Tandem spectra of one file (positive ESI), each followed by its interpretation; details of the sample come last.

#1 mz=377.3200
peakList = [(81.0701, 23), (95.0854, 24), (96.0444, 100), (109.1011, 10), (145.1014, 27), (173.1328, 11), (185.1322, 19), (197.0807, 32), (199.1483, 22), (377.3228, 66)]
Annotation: By mass alone: 173.1328 C13H17+, 145.1014 C11H13+, 109.1011 C8H13+, 96.0444 C5H6NO+, 95.0854 C7H11+, 81.0701 C6H9+. Formula: undetermined. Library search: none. Retention time: 5.8 min.

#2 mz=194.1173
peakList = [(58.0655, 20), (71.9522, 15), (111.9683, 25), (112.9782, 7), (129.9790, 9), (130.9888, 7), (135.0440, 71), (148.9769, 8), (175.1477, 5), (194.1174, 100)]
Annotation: Tentatively (4-carboxyphenyl)methyl-trimethylazanium, C[N+](C)(C)Cc1ccc(C(=O)O)cc1 (C11H16NO2, [M]+). Estimated probability 0.51. Retention time: 5.9 min.
Structure candidates for C11H16NO2 [M]+, most likely first: (4-carboxyphenyl)methyl-trimethylazanium, C[N+](C)(C)Cc1ccc(C(=O)O)cc1 (51%); something else (49%)
Peak formulas, by exact mass: m/z 58.0655 C3H8N+; m/z 135.0440 C8H7O2+ (loss of C3H9N); m/z 194.1174 precursor

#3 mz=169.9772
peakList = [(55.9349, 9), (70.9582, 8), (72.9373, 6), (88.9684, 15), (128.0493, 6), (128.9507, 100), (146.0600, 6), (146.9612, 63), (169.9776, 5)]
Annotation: Likely inorganic or metal-containing ion. Estimated probability 0.80. Retention time: 5.9 min.

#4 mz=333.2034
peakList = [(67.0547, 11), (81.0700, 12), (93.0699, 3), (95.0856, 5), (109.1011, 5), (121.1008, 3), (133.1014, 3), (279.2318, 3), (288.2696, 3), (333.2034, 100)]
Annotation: Probably FA 18:3;O2, C18H30O4, as [M+Na]+. Estimated probability 0.72. Retention time: 5.9 min.
Peak formulas, by exact mass: m/z 67.0547 C5H7+; m/z 81.0700 C6H9+; m/z 93.0699 C7H9+; m/z 95.0856 C7H11+; m/z 109.1011 C8H13+; m/z 121.1008 C9H13+; m/z 133.1014 C10H13+; m/z 333.2034 precursor

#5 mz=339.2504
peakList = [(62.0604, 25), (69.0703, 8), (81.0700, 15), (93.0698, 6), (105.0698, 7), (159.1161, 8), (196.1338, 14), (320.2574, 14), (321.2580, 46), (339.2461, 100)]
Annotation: By mass alone: 105.0698 C8H9+, 93.0698 C7H9+, 81.0700 C6H9+, 69.0703 C5H9+, 62.0604 C2H8NO+. Formula: undetermined. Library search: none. Retention time: 5.9 min.

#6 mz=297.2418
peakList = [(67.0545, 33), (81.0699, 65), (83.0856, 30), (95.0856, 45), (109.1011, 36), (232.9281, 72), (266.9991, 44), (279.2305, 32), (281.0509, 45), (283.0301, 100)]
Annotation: Ion formula C18H33O3+; adduct and structure open. Estimated probability 1.00. Retention time: 5.9 min.
Peak formulas, by exact mass: m/z 67.0545 C5H7+; m/z 81.0699 C6H9+; m/z 83.0856 C6H11+; m/z 95.0856 C7H11+; m/z 109.1011 C8H13+; m/z 279.2305 C18H31O2+ (loss of H2O)

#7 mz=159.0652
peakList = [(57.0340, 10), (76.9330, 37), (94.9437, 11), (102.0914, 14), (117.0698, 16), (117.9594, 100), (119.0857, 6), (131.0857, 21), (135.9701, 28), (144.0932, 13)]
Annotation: Likely inorganic or metal-containing ion. This scan alone may not settle the call. Estimated probability 0.78. Retention time: 5.9 min.

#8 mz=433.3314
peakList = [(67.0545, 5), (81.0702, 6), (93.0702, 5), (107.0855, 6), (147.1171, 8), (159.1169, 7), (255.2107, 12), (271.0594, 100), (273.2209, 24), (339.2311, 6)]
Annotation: Tentative composition C27H45O4+. Some main peaks are unassigned, so the spectrum may be mixed. Retention time: 5.9 min.

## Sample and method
Organism or sample type: Mus musculus
Acquired on: Q Exactive
Treatment: MV
Strain: C57BL/6N
Sleep: ad libitum
Method: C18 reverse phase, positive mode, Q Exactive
Extract: methanol-water (1:1)
Latitude and longitude as deposited: 42.06 N, 87.67 W
Time: pre sleep deprivation
Material: stool
Project: ONR Primary - Stool
